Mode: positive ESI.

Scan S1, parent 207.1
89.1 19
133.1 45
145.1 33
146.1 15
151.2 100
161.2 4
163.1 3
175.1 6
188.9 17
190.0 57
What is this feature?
Best ion formula, uncertain: C11H15N2O2+. The call may need more than this one scan. RT 14.6 min. Energy setting: 35.

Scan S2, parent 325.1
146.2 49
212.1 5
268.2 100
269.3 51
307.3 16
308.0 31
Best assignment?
Best ion formula, uncertain: C15H21N2O6+. The call may need more than this one scan. RT 13.6 min. Energy setting: 35.

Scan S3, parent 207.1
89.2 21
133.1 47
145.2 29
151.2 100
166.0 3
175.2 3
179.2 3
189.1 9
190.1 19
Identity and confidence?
Best ion formula, uncertain: C11H15N2O2+. The call may need more than this one scan. RT 14.7 min. Energy setting: 35.

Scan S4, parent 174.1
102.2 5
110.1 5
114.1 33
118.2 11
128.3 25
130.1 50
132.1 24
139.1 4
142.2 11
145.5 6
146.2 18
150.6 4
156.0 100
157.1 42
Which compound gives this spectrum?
Best ion formula, uncertain: C9H20NS+. The call may need more than this one scan. RT 12.2 min. Energy setting: 35.

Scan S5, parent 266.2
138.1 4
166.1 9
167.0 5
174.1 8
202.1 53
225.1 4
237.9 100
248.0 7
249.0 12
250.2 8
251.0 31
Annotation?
Best ion formula, uncertain: C13H32NO4+. The call may need more than this one scan. RT 22.4 min. Energy setting: 35.

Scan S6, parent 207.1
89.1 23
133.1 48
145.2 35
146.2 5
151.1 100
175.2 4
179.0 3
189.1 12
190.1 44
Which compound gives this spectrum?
Best ion formula, uncertain: C11H15N2O2+. The call may need more than this one scan. RT 14.7 min. Energy setting: 35.

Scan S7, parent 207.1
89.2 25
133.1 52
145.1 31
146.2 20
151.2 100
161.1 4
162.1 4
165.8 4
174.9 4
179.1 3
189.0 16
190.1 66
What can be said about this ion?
Best ion formula, uncertain: C11H15N2O2+. The call may need more than this one scan. RT 14.6 min. Energy setting: 35.

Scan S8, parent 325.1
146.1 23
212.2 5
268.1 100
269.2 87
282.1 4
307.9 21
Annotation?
Best ion formula, uncertain: C15H21N2O6+. The call may need more than this one scan. RT 13.8 min. Energy setting: 35.

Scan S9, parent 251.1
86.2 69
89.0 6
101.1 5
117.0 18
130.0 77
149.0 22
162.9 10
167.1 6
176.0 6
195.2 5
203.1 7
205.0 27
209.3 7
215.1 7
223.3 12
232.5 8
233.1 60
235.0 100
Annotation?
Best ion formula, uncertain: C12H15N2O2S+. The call may need more than this one scan. RT 20.5 min. Energy setting: 35.

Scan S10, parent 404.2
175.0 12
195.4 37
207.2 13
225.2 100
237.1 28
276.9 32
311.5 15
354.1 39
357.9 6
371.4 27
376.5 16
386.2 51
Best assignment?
Best ion formula, uncertain: C17H26NO10+. The call may need more than this one scan. RT 19.4 min. Energy setting: 35.

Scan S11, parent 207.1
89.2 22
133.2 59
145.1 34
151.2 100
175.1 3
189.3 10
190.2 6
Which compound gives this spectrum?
Best ion formula, uncertain: C11H15N2O2+. The call may need more than this one scan. RT 14.7 min. Energy setting: 35.

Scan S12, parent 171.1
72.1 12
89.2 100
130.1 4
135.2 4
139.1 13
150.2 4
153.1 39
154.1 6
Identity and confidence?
Best ion formula, uncertain: C7H11N2O3+. The call may need more than this one scan. RT 11.0 min. Energy setting: 35.

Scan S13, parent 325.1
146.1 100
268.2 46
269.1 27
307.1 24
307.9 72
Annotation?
Best ion formula, uncertain: C15H21N2O6+. The call may need more than this one scan. RT 13.8 min. Energy setting: 35.

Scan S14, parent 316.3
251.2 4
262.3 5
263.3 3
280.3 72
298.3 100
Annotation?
Best ion formula, uncertain: C18H38NO3+. The call may need more than this one scan. RT 33.5 min. Energy setting: 35.

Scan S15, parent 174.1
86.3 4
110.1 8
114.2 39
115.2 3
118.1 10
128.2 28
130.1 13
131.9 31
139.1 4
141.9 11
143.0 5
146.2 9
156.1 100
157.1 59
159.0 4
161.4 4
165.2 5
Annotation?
Best ion formula, uncertain: C9H20NS+. The call may need more than this one scan. RT 12.1 min. Energy setting: 35.

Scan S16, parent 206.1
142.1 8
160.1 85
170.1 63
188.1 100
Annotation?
Best ion formula, uncertain: C8H16NO5+. The call may need more than this one scan. RT 13.0 min. Energy setting: 35.

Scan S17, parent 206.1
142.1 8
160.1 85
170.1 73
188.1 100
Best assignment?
Best ion formula, uncertain: C8H16NO5+. The call may need more than this one scan. RT 12.9 min. Energy setting: 35.

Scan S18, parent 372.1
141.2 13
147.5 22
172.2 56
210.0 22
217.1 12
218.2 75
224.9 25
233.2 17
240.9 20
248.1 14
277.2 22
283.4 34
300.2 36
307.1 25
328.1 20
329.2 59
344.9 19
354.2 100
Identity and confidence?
Best ion formula, uncertain: C16H22NO9+. The call may need more than this one scan. RT 16.6 min. Energy setting: 35.

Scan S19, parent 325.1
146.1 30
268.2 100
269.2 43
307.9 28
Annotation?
Best ion formula, uncertain: C15H21N2O6+. The call may need more than this one scan. RT 13.6 min. Energy setting: 35.

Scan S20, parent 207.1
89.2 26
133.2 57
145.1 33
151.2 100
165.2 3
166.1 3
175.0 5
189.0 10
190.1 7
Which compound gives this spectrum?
Best ion formula, uncertain: C11H15N2O2+. The call may need more than this one scan. RT 14.8 min. Energy setting: 35.

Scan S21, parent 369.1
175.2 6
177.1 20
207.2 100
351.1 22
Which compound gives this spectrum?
Best ion formula, uncertain: C17H21O9+. The call may need more than this one scan. RT 19.0 min. Energy setting: 35.

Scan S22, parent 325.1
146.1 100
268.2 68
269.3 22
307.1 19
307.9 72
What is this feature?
Best ion formula, uncertain: C15H21N2O6+. The call may need more than this one scan. RT 13.7 min. Energy setting: 35.

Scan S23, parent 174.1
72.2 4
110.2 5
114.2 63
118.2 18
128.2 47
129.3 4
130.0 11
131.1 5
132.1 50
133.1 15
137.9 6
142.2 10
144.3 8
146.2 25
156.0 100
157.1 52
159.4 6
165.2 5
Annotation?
Best ion formula, uncertain: C9H20NS+. The call may need more than this one scan. RT 12.5 min. Energy setting: 35.

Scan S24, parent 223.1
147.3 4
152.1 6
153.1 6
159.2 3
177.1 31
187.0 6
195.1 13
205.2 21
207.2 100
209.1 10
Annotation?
Best ion formula, uncertain: C11H15N2O3+. The call may need more than this one scan. RT 12.3 min. Energy setting: 35.

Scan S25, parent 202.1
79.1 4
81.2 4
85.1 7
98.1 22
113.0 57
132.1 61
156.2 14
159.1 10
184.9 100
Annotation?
Best ion formula, uncertain: C9H16NO2S+. The call may need more than this one scan. RT 21.2 min. Energy setting: 35.

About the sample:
Species named by the depositors: Brassica oleracea var. capitata
MS platform: LTQ-FT (Thermo Fisher Scientific)
Sample metadata: tissue: leaf; cultivar: YR Seisyun; organism: Brassica oleracea var. capitata; treatment: 0t compost
Data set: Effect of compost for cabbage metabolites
